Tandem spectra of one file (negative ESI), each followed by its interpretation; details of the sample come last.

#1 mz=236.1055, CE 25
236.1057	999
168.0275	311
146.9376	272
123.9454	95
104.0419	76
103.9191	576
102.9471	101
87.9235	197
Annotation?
Likely inorganic or metal-containing ion. A better scan would help confirm this. The spectrum may be mixed. Elutes at 2.8 min.

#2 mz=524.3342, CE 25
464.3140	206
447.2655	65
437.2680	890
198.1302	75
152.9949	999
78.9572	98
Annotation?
Ion formula C25H51NO8P-; adduct and structure open. A better scan would help confirm this. The spectrum may be mixed. Elutes at 2.0 min.
Peak formulas, by exact mass: 152.9949 = C3H6O5P- | 437.2680 = C21H42O7P- | 464.3140 = C23H47NO6P-

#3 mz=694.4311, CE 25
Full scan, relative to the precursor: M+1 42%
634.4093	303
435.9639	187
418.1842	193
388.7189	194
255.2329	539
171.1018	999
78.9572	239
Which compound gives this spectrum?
A weak lead: PC 25:1;O, C33H64NO9P, [M+HCOO]-. Elutes at 2.2 min.
Peak formulas, by exact mass: 171.1018 = C9H15O3- | 255.2329 = C16H31O2- | 418.1842 = C15H33NO10P- | 634.4093 = C32H61NO9P-

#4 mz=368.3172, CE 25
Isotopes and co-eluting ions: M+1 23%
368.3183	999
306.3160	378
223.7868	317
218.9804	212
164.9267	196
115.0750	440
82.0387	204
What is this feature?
Best ion formula, uncertain: C22H42NO3-. Elutes at 2.0 min.

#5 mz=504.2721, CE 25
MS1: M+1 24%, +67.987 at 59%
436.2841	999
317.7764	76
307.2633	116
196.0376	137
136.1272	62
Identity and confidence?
Ranked ion formulas (unconfirmed): C24H43NO8P- 0.20. Elutes at 2.1 min.

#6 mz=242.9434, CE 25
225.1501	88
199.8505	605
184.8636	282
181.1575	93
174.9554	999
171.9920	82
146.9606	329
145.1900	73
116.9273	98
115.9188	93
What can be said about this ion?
Likely inorganic or metal-containing ion. The spectrum may be mixed. Elutes at 1.7 min.

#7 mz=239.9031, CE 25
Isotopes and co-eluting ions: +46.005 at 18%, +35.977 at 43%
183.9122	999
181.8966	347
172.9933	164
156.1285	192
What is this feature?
Likely inorganic or metal-containing ion. Elutes at 3.4 min.

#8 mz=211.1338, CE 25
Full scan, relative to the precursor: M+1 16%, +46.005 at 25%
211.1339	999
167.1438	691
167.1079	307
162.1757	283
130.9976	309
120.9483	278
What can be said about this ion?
Ion C12H19O3-, likely [M-H]- of C12H20O3; structure open. Elutes at 3.1 min.
Peak formulas, by exact mass: 167.1079 = C10H15O2- | 167.1438 = C11H19O- | 211.1339 = precursor

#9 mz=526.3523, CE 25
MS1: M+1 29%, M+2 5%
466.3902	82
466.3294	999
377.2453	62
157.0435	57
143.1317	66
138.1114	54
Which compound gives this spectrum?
Ranked ion formulas (unconfirmed): C25H53NO8P- 0.62. If C25H53NO8P-: assigned ions: 466.3294 C23H49NO6P-, 377.2453 C19H38O5P-. Elutes at 2.1 min.

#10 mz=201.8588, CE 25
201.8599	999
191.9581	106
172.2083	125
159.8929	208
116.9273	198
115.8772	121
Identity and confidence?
Likely inorganic or metal-containing ion. Elutes at 2.7 min.

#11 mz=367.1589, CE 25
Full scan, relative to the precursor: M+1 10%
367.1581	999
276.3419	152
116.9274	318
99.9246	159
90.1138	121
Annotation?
Best ion formula, uncertain: C19H27O5S-. Elutes at 3.4 min.

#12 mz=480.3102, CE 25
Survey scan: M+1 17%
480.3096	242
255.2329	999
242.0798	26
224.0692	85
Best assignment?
Ion C23H47NO7P-, likely [M-H]- of C23H48NO7P; structure open. Likely class: Glycerophospholipids. Elutes at 1.8 min.
Structure candidates for C23H48NO7P [M-H]-, most likely first: CCCCCCCCCCCCCCCC(=O)OCC(O)COP(=O)(O)OCCN(C)C: 0.30 | other: 0.70
Peak formulas, by exact mass: 224.0692 = C7H15NO5P- | 255.2329 = C16H31O2- | 480.3096 = precursor

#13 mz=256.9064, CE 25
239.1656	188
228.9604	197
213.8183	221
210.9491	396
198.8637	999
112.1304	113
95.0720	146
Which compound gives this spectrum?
Likely inorganic or metal-containing ion. A better scan would help confirm this. The spectrum may be mixed. Elutes at 1.7 min.

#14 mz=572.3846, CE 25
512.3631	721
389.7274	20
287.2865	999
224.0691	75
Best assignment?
Precursor loses C2H4O2 to 512.3631. Elutes at 1.9 min.

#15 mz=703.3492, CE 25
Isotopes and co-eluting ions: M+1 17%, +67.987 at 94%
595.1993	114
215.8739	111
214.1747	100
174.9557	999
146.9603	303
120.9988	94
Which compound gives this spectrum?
Ranked ion formulas (unconfirmed): C25H61N4O12P2S- 0.28. Elutes at 1.9 min.

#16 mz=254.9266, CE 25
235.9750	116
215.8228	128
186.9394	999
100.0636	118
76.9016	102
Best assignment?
Likely inorganic or metal-containing ion. The spectrum may be mixed. Elutes at 2.6 min.

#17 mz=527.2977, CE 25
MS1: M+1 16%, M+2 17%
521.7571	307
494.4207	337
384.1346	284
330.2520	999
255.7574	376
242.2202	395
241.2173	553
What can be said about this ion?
Ion formula C27H45NO7P-; adduct and structure open. What was isolated is the M+1 isotope of that ion. Elutes at 1.5 min.

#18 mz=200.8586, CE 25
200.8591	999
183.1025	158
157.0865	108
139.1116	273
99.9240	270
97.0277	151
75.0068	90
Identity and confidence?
Likely inorganic or metal-containing ion. A better scan would help confirm this. The spectrum may be mixed. Elutes at 3.7 min.

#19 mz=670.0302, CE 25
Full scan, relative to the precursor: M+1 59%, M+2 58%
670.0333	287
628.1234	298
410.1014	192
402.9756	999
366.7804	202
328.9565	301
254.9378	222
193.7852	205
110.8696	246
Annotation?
Likely inorganic or metal-containing ion. Elutes at 2.6 min.

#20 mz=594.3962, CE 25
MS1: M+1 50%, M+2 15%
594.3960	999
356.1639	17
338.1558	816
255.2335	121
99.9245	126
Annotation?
Ranked ion formulas (unconfirmed): C40H52NO3- 0.63. If right, neutral C40H53NO3, [M-H]-. If C40H52NO3-: fragments: 338.1558 C24H20NO-, 255.2335 C16H31O2-. Elutes at 3.9 min.

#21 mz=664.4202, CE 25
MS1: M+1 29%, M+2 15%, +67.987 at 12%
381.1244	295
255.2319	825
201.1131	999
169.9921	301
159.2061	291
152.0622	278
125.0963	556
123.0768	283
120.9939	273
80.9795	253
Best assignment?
A weak lead: PC 25:1;O2, C33H64NO10P, [M-H]-. Elutes at 2.1 min.
Peak formulas, by exact mass: 125.0963 = C8H13O- | 152.0622 = C12H8-• | 201.1131 = C10H17O4- | 255.2319 = C16H31O2-

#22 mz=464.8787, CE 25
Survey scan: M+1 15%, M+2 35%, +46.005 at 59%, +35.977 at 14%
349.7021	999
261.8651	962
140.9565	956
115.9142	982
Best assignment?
Likely inorganic or metal-containing ion. Elutes at 2.9 min.

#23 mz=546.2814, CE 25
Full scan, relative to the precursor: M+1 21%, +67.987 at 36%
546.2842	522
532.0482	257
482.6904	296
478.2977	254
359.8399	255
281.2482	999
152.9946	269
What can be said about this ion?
Best ion formula, uncertain: C24H46NNaO9P-. This ion alone may not settle the call. Elutes at 2.0 min.

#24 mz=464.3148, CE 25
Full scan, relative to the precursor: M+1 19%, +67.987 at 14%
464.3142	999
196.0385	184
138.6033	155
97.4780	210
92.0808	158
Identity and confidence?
Best ion formula, uncertain: C23H47NO6P-. A better scan would help confirm this. Elutes at 3.3 min.

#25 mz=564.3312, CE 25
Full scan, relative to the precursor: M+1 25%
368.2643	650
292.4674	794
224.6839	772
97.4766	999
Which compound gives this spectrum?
Best ion formula, uncertain: C27H51NO9P-. A better scan would help confirm this. Some main peaks are unassigned, so the spectrum may be mixed. Elutes at 1.6 min.

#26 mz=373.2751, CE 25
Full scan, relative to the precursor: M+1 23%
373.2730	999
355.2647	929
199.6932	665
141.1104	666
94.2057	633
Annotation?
Best ion formula, uncertain: C24H37O3-. A better scan would help confirm this. Some main peaks are unassigned, so the spectrum may be mixed. Elutes at 1.8 min.

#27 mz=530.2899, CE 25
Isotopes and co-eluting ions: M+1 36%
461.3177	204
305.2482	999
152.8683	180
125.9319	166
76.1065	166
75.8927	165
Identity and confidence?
Ranked ion formulas (unconfirmed): C26H45NO8P- 0.17. Elutes at 1.7 min.

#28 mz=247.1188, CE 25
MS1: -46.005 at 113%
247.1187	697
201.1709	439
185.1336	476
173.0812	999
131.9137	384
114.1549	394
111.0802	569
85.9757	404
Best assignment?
Best ion formula, uncertain: C11H19O6-. Elutes at 3.1 min.

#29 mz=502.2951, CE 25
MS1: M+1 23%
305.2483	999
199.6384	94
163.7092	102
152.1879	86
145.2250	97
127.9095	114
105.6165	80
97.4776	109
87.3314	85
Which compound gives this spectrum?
A weak lead: LPE 20:3, C25H46NO7P, [M-H]-. A better scan would help confirm this. Elutes at 1.6 min.
Peak formulas, by exact mass: 305.2483 = C20H33O2-

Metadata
MS platform: Thermo Q Exactive Orbitrap
Method: negative ion mode
Run type: pooled QC
Sample metadata: chromatography: Reversed phase; ACQUITY UPLC CSH C18 (150 x 2.1mm,1.7um); sample source: Renal cancer cells (RCC4) Factor Value[Ion; material: Renal cancer cells (RCC4)
Data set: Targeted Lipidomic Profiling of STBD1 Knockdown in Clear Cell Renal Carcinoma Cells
